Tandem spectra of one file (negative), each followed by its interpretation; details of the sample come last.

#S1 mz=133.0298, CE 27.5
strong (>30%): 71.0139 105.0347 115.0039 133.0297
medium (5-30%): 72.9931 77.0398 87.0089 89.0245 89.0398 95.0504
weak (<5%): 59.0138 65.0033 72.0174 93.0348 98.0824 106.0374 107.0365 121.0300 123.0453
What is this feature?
Ion C8H5O2-, likely [M-H]- of C8H6O2; structure open.

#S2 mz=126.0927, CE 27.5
strong (>30%): 55.0188 [C3H3O- (loss of C4H9N)] 58.0298 [C2H4NO- (loss of C5H8)] 126.0927 [precursor]
medium (5-30%): 51.0376 71.0112 82.0299 [C4H4NO- (loss of C3H8)] 85.0300 99.0817 [C6H11O- (loss of HCN)]
What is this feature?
Ion C7H12NO-, likely [M-H]- of C7H13NO; structure open.

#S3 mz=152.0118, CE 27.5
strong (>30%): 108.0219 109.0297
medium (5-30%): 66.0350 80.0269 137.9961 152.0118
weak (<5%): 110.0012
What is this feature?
Neutral losses: CO2 to 108.0219. Formula: undetermined. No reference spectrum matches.

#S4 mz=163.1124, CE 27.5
strong (>30%): 163.1130 [precursor]
medium (5-30%): 101.0244 119.0504 [C8H7O- (loss of C3H8)]
weak (<5%): 59.0138 71.0137 82.9025 85.0295 98.0761
Which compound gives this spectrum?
Ion formula probably C11H15O-.

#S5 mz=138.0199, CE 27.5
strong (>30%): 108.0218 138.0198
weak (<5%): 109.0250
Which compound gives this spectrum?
Ion C6H4NO3-, likely [M-H]- of C6H5NO3; structure open.

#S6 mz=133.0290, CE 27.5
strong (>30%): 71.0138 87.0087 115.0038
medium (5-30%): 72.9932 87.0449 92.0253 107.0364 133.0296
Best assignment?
By mass alone: 92.0253 C4H2N3-, 71.0138 C3H3O2-. Formula: undetermined. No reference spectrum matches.

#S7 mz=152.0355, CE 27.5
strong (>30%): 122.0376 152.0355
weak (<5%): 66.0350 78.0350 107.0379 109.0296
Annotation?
Composition C7H6NO3-; not identified further.

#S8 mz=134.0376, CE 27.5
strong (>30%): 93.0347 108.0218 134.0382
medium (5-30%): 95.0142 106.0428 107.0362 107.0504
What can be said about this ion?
Neutral losses: CO to 106.0428. By mass alone: 95.0142 C5H3O2-, 93.0347 C6H5O-. Formula: undetermined. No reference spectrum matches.

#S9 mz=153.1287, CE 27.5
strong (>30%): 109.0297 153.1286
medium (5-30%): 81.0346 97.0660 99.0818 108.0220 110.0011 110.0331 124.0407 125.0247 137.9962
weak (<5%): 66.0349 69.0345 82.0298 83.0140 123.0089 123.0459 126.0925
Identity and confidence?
Ion C10H17O-, likely [M-H]- of C10H18O; structure open. Some main peaks are unassigned, so the spectrum may be mixed.

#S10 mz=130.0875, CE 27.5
strong (>30%): 130.0875 [precursor]
weak (<5%): 51.0465 73.0296 [C3H5O2- (loss of C3H7N)] 87.0453 [C4H7O2- (loss of C2H5N)]
Which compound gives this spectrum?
Ion C6H12NO2-, likely [M-H]- of C6H13NO2; structure open.

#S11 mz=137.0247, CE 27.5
strong (>30%): 93.0347 [C6H5O- (loss of CO2)]
medium (5-30%): 137.0246 [precursor]
weak (<5%): 94.0381
What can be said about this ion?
Tentatively Salicylic acid, O=C(O)c1ccccc1O (C7H6O3, [M-H]-).
Ranked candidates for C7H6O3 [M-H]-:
- Salicylic acid, O=C(O)c1ccccc1O 0.52
- 4-Hydroxybenzoic acid, O=C(O)c1ccc(O)cc1 0.14
- O=C(O)C1=CC(=CO)C=C1 0.07
- 3-hydroxybenzoic acid, O=C(O)c1cccc(O)c1 0.06
- not listed 0.21

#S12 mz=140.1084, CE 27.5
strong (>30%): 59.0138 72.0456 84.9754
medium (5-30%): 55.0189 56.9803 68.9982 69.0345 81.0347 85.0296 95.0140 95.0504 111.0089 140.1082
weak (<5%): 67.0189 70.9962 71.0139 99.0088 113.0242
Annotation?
Ion formula probably C8H14NO-.

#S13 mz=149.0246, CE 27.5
strong (>30%): 95.0503 105.0347 [C7H5O- (loss of CO2)] 149.0245 [precursor]
medium (5-30%): 77.0398 [C6H5- (loss of C2O3)] 89.0245 93.0347 [C6H5O- (loss of C2O2)] 121.0297 [C7H5O2- (loss of CO)] 134.0374
weak (<5%): 71.0139 82.0298 106.0380
Which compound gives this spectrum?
Ion formula probably C8H5O3-. The call may need more than this one scan.

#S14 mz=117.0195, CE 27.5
strong (>30%): 73.0295 [C3H5O2- (loss of CO2)]
medium (5-30%): 99.0089 [C4H3O3- (loss of H2O)] 117.0195 [precursor]
What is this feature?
[M-H]- of C4H6O4, probably Succinic acid, O=C(O)CCC(=O)O.
Ranked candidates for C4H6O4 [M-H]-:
- Succinic acid, O=C(O)CCC(=O)O 0.73
- not listed 0.27

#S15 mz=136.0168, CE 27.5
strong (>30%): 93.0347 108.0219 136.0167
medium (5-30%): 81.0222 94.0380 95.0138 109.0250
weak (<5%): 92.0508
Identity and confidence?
Neutral losses: CO to 108.0219. By mass alone: 95.0138 C5H3O2-. Formula: undetermined. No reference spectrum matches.

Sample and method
Study organism: Juncus setchuensis
MS platform: Q Exactive
Data set: Reference metabolome of Juncus setchuensis, several tissues, redundant spectra removed
